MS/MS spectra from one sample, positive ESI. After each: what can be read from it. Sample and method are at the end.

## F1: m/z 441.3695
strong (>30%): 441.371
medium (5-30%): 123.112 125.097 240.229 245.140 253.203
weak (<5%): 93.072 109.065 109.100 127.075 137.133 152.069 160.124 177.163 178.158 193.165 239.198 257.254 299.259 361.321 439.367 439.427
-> Tentative composition C30H49O2+. This scan alone may not settle the call. It comes off at 8.2 min.

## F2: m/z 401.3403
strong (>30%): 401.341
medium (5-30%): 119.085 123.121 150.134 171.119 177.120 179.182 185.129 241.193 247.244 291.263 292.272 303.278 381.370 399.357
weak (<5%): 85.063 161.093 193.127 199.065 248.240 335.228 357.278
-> Tentative composition C27H45O2+. It comes off at 8.2 min.

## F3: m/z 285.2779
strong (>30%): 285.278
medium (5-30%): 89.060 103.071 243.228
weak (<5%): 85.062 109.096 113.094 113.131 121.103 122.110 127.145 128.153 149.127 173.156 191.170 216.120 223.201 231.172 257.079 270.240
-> Likely formula C18H36O2 ([M+H]+, ion C18H37O2+). It comes off at 8.2 min.

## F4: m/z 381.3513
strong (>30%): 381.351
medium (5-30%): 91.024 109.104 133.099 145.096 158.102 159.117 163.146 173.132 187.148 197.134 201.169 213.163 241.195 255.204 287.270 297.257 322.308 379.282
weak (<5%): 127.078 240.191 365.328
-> Tentative composition C28H45+. This scan alone may not settle the call. It comes off at 8.2 min.

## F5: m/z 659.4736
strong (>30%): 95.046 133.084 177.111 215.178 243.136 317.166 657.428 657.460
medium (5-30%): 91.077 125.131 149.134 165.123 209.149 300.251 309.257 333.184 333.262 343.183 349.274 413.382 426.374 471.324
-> Tentative composition C34H68NaO10+. This ion alone may not settle the call. It comes off at 8.2 min.

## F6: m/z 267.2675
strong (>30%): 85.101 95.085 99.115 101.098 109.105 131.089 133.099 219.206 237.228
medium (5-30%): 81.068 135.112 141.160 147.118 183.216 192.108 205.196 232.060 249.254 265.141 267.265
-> Likely formula C18H34O ([M+H]+, ion C18H35O+). It comes off at 8.2 min.

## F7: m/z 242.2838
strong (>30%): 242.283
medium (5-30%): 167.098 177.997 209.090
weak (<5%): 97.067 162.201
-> The ion is C16H36N+. It comes off at 8.2 min.

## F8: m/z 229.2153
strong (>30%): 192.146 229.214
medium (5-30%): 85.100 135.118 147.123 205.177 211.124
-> The ion is C14H29O2+. This scan alone may not settle the call. It comes off at 8.2 min.

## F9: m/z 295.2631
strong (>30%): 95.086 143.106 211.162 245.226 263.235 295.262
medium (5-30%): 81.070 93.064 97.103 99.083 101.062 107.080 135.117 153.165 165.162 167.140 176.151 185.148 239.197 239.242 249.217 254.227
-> The ion is C19H35O2+. It comes off at 8.3 min.

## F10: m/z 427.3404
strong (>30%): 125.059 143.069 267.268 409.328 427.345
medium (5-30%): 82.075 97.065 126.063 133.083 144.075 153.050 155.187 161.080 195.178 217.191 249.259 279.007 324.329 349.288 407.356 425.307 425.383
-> Neutral losses: H2O to 409.328. Formula: undetermined. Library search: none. It comes off at 8.3 min.

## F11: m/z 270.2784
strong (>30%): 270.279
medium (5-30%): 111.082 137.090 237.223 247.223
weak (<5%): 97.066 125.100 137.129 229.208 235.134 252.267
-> Tentative composition C17H36NO+. It comes off at 8.3 min.

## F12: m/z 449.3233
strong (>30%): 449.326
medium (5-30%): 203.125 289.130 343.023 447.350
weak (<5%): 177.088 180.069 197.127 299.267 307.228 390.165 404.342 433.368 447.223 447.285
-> Tentative composition C25H46NaO5+. This ion alone may not settle the call. It comes off at 8.3 min.

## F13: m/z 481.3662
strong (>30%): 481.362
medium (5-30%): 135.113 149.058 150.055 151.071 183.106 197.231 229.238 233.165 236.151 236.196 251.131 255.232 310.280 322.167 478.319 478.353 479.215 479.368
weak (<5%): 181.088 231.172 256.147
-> Tentative composition C30H50NaO3+. This ion alone may not settle the call. It comes off at 8.3 min.

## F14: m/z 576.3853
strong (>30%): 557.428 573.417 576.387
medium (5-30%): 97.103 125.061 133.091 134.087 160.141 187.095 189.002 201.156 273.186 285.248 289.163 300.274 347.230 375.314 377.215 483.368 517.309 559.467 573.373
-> Neutral losses: C3H9N to 517.309. Formula: undetermined. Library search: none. It comes off at 8.3 min.

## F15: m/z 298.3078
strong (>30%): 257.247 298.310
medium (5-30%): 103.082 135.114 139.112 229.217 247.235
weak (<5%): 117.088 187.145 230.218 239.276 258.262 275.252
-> The ion is C19H40NO+. This scan alone may not settle the call. Some main peaks are unassigned, so the spectrum may be mixed. It comes off at 8.3 min.

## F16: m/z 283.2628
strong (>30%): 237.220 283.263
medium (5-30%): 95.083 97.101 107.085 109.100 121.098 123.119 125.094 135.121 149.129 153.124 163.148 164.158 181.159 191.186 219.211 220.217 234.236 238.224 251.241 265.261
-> The ion is C18H35O2+. This scan alone may not settle the call. It comes off at 8.3 min.

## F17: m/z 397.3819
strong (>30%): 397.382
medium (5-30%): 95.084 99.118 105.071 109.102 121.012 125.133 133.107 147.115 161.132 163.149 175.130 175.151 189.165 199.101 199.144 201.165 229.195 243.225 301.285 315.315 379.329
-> The ion is C29H49+. It comes off at 8.3 min.

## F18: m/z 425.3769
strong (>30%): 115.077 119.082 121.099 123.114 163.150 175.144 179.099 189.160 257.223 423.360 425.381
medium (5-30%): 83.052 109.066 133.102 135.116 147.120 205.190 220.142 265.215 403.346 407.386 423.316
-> By mass alone: 135.116 C10H15+, 133.102 C10H13+. Formula: undetermined. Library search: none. It comes off at 8.4 min.

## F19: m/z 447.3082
strong (>30%): 149.059 [C9H9O2+] 281.246 [C18H33O2+]
medium (5-30%): 150.066 267.228 282.250 445.332
weak (<5%): 95.087 105.036 163.072 211.100 237.216 283.250
-> Likely formula C27H42O5 ([M+H]+, ion C27H43O5+). Likely class: Benzene and substituted derivatives. This scan alone may not settle the call. Confidence 0.89. It comes off at 8.4 min.
Possible structures for C27H42O5 [M+H]+ (probability): CCCCCCC=CCCCCCCCC(=O)OCCOCCOC(=O)c1ccccc1 (in silico) (0.17); not listed (0.83)

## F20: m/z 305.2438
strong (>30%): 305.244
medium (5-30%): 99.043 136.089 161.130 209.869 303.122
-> The ion is C18H34NaO2+. This ion alone may not settle the call. It comes off at 8.4 min.

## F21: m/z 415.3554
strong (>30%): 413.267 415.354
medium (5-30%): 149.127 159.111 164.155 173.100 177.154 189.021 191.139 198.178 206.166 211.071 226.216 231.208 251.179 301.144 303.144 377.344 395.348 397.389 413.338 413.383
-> Tentative composition C28H47O2+. This scan alone may not settle the call. It comes off at 8.4 min.

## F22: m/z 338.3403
strong (>30%): 338.341 [precursor]
medium (5-30%): 97.102 [C7H13+] 303.305 [C22H39+ (loss of H2O + NH3)] 321.312 [C22H41O+ (loss of NH3)]
weak (<5%): 91.055 95.086 [C7H11+] 96.091 97.064 [C6H9O+] 108.088 109.096 111.082 111.116 [C8H15+] 121.100 [C9H13+] 123.116 [C9H15+] 153.134 170.152 181.158 [C12H21O+] 207.208 254.251 268.264 [C17H34NO+ (loss of C5H10)] 282.281 [C18H36NO+ (loss of C4H8)] 304.311
-> Tentatively the lipid FA 22:1 amide (C22H43NO, [M+H]+). Confidence 0.62. It comes off at 8.4 min.

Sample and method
Sample origin: Homo sapiens
MS platform: maXis
Preparation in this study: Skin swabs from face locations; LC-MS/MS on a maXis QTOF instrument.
Material: facial skin swab
Time: day 1, 24 hours after first use
Treatment: Colgate facial cleanser
Dataset: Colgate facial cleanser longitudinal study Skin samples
